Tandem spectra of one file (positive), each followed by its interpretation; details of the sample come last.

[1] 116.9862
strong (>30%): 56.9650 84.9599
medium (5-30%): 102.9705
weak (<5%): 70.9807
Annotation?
Likely inorganic or metal-containing ion. (p = 0.80). Observed at 30.1 min.

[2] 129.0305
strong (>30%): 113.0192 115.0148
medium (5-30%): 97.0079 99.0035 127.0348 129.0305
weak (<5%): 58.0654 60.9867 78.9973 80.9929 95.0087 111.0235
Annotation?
Reads as magnesium adduct ion (MgC6H5N2+). (p = 0.94). Observed at 30.1 min.

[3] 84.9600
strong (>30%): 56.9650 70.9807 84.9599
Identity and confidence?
Reads as calcium adduct ion (CaCHO2+). (p = 0.93). Observed at 30.2 min.

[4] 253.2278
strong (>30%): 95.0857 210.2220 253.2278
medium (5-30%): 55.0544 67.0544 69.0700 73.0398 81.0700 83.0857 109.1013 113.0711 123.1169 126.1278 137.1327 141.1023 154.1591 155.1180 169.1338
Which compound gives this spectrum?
Mass differences fit HNCO to 210.2220. Ion formula probably C15H29N2O+. This scan alone may not settle the call. (p = 0.79). Observed at 30.2 min.

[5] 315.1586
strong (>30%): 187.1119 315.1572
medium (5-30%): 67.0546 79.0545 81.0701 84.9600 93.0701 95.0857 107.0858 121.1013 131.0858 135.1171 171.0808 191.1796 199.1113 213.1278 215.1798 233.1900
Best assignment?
C17H24NaO4+; most likely C17H24O4 as [M+Na]+. No structure assigned. This scan alone may not settle the call. (p = 0.74). Observed at 30.2 min.

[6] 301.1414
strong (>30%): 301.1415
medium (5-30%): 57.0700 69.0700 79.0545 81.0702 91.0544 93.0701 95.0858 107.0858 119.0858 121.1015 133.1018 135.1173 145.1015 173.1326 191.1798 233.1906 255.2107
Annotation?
Fragments: 107.0858 C8H11+, 93.0701 C7H9+, 81.0702 C6H9+. C16H22NaO4+; most likely C16H22O4 as [M+Na]+. No structure assigned. (p = 0.82). Observed at 30.2 min.
Chance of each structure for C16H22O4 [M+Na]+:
  Dibutyl phthalate, CCCCOC(=O)c1ccccc1C(=O)OCCCC (0.13)
  Dibutyl terephthalate, CCCCOC(=O)c1ccc(C(=O)OCCCC)cc1 (0.11)
  Diisobutyl phthalate, CC(C)COC(=O)c1ccccc1C(=O)OCC(C)C (0.05)
  butyl 3-(4-hydroxyphenyl)-2-propoxyprop-2-enoate, CCCCOC(=O)C(=Cc1ccc(O)cc1)OCCC (0.05)
  bis(2-methylpropyl) benzene-1,4-dicarboxylate, CC(C)COC(=O)c1ccc(C(=O)OCC(C)C)cc1 (0.04)
  other (0.62)

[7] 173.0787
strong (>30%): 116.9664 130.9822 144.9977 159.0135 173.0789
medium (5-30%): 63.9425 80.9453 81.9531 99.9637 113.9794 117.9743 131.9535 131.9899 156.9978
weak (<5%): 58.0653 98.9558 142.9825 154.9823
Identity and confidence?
Ion formula probably C6H14NaO4+. Some main peaks are unassigned, so the spectrum may be mixed. Observed at 30.2 min.

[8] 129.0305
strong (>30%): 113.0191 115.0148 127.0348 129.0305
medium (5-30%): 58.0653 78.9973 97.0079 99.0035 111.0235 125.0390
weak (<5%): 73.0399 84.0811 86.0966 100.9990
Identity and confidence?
Reads as magnesium adduct ion (MgC6H5N2+). (p = 0.94). Observed at 30.2 min.

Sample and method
Organism: Mus musculus
Mass spectrometer: Orbitrap ID-X
Preparation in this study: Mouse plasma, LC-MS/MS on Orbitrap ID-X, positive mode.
Treatment: Daboia russelii venom
Time: 24 h
Method: positive mode, Orbitrap ID-X
Material: plasma
Dataset: Snake Metabolomics bothrops Daboia
